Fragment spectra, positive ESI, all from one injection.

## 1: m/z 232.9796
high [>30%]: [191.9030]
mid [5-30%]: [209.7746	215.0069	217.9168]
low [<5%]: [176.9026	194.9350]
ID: Reads as inorganic or metal-containing ion. A better scan would help confirm this. The spectrum may be mixed. tR 6.4 min. Energy setting: 35.

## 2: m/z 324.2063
high [>30%]: [268.1815 [C17H22N3+]]
low [<5%]: [212.1367]
ID: Best ion formula, uncertain: C20H26N3O+. A better scan would help confirm this. tR 6.4 min. Energy setting: 35.

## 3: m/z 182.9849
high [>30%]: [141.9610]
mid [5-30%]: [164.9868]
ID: Reads as inorganic or metal-containing ion. The spectrum may be mixed. tR 6.5 min. Energy setting: 35.

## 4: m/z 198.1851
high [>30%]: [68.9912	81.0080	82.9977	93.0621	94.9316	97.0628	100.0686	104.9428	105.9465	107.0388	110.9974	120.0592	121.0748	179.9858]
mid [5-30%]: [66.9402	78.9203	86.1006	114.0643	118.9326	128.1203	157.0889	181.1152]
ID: Best ion formula, uncertain: C12H24NO+. Some main peaks are unassigned, so the spectrum may be mixed. The spectrum may be mixed. tR 6.6 min. Energy setting: 35.

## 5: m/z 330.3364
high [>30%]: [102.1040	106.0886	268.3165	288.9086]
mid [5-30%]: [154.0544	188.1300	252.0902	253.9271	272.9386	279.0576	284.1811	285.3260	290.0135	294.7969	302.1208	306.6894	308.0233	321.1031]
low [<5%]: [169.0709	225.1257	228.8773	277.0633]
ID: Best ion formula, uncertain: C20H44NO2+. Some main peaks are unassigned, so the spectrum may be mixed. tR 6.6 min. Energy setting: 35.

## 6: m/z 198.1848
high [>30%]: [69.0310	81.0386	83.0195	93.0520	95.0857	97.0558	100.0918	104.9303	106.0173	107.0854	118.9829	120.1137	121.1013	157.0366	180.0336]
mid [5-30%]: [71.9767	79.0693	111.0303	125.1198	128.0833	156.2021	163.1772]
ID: Best ion formula, uncertain: C12H24NO+. Some main peaks are unassigned, so the spectrum may be mixed. The spectrum may be mixed. tR 6.6 min. Energy setting: 35.

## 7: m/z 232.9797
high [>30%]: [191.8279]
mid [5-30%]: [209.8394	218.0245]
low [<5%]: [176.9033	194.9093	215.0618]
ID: Reads as inorganic or metal-containing ion. A better scan would help confirm this. tR 6.7 min. Energy setting: 35.

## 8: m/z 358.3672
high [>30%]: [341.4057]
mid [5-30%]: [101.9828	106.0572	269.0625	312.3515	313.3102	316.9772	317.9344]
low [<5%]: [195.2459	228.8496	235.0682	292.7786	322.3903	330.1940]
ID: Best ion formula, uncertain: C22H48NO2+. Some main peaks are unassigned, so the spectrum may be mixed. tR 6.8 min. Energy setting: 35.

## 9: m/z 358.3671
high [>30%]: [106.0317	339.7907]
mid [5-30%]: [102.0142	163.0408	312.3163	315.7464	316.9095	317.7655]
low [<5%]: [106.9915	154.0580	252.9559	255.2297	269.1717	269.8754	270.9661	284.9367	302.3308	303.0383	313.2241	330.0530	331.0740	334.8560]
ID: Best ion formula, uncertain: C22H48NO2+. A better scan would help confirm this. Some main peaks are unassigned, so the spectrum may be mixed. tR 6.8 min. Energy setting: 35.

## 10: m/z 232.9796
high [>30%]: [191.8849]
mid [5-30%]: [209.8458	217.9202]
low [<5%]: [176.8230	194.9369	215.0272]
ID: Reads as inorganic or metal-containing ion. tR 6.8 min. Energy setting: 35.

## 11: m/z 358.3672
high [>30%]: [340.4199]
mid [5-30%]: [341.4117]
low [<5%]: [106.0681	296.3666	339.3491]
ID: Best ion formula, uncertain: C22H48NO2+. Some main peaks are unassigned, so the spectrum may be mixed. tR 6.9 min. Energy setting: 35.

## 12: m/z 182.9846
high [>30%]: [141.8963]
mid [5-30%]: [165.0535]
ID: Reads as inorganic or metal-containing ion. tR 6.9 min. Energy setting: 35.

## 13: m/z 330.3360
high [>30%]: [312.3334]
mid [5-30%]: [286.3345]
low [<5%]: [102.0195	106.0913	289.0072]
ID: Best ion formula, uncertain: C20H44NO2+. Some main peaks are unassigned, so the spectrum may be mixed. tR 7.0 min. Energy setting: 35.

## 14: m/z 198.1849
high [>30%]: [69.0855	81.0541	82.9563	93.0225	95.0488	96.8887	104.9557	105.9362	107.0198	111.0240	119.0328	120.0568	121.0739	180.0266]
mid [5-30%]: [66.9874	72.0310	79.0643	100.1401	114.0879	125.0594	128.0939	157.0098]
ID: Best ion formula, uncertain: C12H24NO+. Some main peaks are unassigned, so the spectrum may be mixed. tR 7.0 min. Energy setting: 35.

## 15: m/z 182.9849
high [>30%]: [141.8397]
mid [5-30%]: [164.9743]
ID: Reads as inorganic or metal-containing ion. tR 7.0 min. Energy setting: 35.

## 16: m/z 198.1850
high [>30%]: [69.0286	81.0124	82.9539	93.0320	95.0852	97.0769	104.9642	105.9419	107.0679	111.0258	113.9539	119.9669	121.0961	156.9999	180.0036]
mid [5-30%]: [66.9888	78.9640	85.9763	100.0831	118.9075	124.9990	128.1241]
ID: Best ion formula, uncertain: C12H24NO+. A better scan would help confirm this. Some main peaks are unassigned, so the spectrum may be mixed. tR 7.1 min. Energy setting: 35.

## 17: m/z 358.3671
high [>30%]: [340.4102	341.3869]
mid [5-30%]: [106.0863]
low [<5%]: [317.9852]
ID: Best ion formula, uncertain: C22H48NO2+. Some main peaks are unassigned, so the spectrum may be mixed. tR 7.1 min. Energy setting: 35.

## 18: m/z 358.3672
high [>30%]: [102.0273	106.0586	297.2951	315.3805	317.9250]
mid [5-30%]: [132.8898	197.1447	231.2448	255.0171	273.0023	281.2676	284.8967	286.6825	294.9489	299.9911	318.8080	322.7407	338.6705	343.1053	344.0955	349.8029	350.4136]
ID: Best ion formula, uncertain: C22H48NO2+. A better scan would help confirm this. Some main peaks are unassigned, so the spectrum may be mixed. tR 7.1 min. Energy setting: 35.

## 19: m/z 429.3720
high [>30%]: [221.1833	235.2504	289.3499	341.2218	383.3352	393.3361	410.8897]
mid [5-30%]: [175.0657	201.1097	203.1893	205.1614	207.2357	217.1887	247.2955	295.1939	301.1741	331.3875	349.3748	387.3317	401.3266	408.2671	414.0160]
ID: Unassigned. tR 7.2 min. Energy setting: 35.

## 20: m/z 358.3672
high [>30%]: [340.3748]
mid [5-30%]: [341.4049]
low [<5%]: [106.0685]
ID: Best ion formula, uncertain: C22H48NO2+. Some main peaks are unassigned, so the spectrum may be mixed. tR 7.2 min. Energy setting: 35.

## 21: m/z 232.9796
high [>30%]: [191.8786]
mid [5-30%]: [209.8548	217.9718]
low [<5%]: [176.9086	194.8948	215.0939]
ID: Reads as inorganic or metal-containing ion. tR 7.2 min. Energy setting: 35.

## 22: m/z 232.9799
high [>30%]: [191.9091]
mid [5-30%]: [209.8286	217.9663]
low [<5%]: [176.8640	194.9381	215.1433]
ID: Reads as inorganic or metal-containing ion. A better scan would help confirm this. tR 7.3 min. Energy setting: 35.

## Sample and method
Instrument: LTQ-FT (Thermo Fisher Scientific)
This injection: blank or medium control
Dataset: LC-MS analysis of parsley
